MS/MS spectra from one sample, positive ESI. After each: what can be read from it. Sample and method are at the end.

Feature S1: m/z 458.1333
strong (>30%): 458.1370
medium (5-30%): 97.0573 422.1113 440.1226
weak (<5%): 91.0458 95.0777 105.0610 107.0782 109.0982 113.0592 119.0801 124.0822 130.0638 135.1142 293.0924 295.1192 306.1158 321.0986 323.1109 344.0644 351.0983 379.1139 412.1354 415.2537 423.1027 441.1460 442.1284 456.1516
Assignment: Mass differences fit H2O to 440.1226, 2 H2O to 422.1113. By mass alone: 119.0801 C4H11N2O2+. Retention time: 8.6 min.

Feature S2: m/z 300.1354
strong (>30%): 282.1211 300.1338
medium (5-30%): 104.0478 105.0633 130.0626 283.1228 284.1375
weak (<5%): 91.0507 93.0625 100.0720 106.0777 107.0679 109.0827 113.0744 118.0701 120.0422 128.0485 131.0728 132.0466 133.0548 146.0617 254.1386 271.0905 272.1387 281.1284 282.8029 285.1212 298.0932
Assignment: Ion C16H18N3O3+, likely [M+H]+ of C16H17N3O3; structure open. This scan alone may not settle the call. Retention time: 8.7 min.
Candidates for C16H17N3O3 [M+H]+, with the chance of each: O=C1C2CC3(O)c4ccccc4NC3N2C(=O)C2CCCN12, p=18% | O=C1NC(CC23OC2Nc2ccccc23)C(=O)N2CCCC12 (in silico), p=5% | CC12CCC(=O)N1C(Cc1c[nH]c3ccccc13)C(=O)N2O, p=3% | none of these, p=74%
Peak assignments: 91.0507 C2H7N2O2+ | 104.0478 C7H6N+ | 128.0485 C9H6N+ | 146.0617 C9H8NO+ | 272.1387 C15H18N3O2+ (loss of CO) | 282.1211 C16H16N3O2+ (loss of H2O) | 300.1338 C16H18N3O3+ precursor

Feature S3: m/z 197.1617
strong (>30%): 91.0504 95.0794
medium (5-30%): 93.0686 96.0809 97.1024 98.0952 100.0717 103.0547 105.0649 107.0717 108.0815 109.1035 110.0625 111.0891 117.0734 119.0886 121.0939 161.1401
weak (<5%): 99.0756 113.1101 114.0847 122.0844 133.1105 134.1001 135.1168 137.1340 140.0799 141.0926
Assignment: By mass alone: 98.0952 C6H12N+. Retention time: 8.8 min.

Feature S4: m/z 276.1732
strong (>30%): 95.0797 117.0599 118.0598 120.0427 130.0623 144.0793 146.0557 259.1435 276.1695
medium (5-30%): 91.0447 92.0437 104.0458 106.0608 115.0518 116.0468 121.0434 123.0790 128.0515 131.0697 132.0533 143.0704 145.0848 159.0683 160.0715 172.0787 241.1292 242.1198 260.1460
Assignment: Candidate ion formulas, none certain: C15H22N3O2+ 0.63. Top candidate: [M+H]+ of C15H21N3O2. If C15H22N3O2+: peaks explained: 259.1435 C15H19N2O2+, 144.0793 C10H10N+, 130.0623 C4H8N3O2+, 128.0515 C9H6N+, 120.0427 C7H6NO+, 118.0598 C3H8N3O2+, 116.0468 C3H6N3O2+, 115.0518 C4H7N2O2+. Retention time: 8.8 min.

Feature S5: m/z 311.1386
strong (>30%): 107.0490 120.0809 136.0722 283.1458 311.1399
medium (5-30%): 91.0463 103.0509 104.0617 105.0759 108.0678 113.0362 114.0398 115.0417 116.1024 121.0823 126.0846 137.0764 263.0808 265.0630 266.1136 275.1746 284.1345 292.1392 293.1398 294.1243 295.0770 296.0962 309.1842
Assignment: Best ion formula, uncertain: C18H19N2O3+. This scan alone may not settle the call. Retention time: 8.9 min.

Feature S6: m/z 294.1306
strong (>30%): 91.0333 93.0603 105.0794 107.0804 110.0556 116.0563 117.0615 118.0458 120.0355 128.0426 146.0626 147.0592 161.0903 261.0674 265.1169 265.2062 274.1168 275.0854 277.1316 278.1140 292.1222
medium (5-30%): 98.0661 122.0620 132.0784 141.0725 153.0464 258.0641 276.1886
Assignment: Mass differences fit C6H10O5 to 132.0784. Retention time: 9.1 min.

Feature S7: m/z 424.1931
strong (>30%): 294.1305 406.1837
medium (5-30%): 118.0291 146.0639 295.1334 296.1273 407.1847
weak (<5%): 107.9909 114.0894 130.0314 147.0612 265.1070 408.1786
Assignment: Candidate ion formulas, none certain: C20H30N3O5S+ 0.18. Mass differences fit H2O to 406.1837. Retention time: 9.1 min.

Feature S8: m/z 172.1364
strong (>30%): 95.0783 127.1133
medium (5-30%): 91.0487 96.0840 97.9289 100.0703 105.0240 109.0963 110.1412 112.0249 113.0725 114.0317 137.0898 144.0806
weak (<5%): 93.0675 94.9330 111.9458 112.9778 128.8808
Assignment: Mass differences fit CH3NO to 127.1133. Retention time: 9.3 min.

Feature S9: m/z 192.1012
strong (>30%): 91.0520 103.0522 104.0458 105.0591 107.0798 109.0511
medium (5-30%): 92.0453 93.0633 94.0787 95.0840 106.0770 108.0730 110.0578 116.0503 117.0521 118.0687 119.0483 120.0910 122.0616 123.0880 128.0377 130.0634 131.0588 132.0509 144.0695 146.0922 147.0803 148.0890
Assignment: Mass differences fit CH3NO to 147.0803. Retention time: 9.3 min.

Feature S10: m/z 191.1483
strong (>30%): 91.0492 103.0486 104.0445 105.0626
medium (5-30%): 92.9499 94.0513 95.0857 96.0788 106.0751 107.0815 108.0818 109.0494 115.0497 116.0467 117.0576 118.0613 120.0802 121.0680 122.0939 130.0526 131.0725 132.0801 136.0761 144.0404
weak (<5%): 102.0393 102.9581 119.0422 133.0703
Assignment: By mass alone: 103.0486 C3H7N2O2+. Retention time: 9.4 min.

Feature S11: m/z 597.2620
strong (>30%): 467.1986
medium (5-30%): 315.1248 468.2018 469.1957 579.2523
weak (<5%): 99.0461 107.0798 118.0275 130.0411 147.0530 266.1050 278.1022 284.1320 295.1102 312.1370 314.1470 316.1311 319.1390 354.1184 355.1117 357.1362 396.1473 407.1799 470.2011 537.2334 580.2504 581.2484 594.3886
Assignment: Candidate ion formulas, none certain: C35H37N2O7+ 0.24. Mass differences fit H2O to 579.2523. Retention time: 9.4 min.

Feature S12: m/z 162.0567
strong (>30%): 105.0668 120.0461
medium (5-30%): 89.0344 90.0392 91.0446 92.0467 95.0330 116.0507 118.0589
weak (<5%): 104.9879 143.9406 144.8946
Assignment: Best ion formula, uncertain: C9H8NO2+. This scan alone may not settle the call. Much of the strong signal is not assigned to this ion. Retention time: 9.5 min.

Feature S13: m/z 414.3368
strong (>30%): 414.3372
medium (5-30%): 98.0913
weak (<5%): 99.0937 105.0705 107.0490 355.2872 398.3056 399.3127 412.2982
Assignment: Ion C27H44NO2+, likely [M+H]+ of C27H43NO2; structure open. Retention time: 9.6 min.

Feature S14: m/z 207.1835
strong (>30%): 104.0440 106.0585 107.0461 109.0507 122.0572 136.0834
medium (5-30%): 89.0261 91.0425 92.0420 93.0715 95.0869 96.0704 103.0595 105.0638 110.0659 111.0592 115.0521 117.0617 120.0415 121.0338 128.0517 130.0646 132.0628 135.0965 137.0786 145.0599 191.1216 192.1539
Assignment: No confident match or formula. Retention time: 9.6 min.

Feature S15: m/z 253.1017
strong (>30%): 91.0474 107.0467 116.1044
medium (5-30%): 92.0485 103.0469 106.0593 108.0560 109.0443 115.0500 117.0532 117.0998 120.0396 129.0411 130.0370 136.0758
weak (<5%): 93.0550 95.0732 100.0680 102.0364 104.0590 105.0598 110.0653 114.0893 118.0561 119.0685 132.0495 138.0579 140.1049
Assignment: Mass differences fit C6H10O5 to 91.0474. By mass alone: 117.0532 C5H9O3+. Retention time: 9.6 min.

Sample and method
The study covers: Salinispora, Pseudomonas stutzeri, Pseudomonas plecoglossicida, Bacillus velezensis
MS platform: micrOTOF-Q II
Preparation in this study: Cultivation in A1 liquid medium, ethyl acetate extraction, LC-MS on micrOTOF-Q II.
Study design: Marine bacterial isolates were grown in A1 liquid medium and extracted with ethyl acetate for molecular networking. The runs cover different isolates plus a medium control.
This injection: extract: ethyl acetate; medium: A1 liquid medium; material: culture extract
Dataset: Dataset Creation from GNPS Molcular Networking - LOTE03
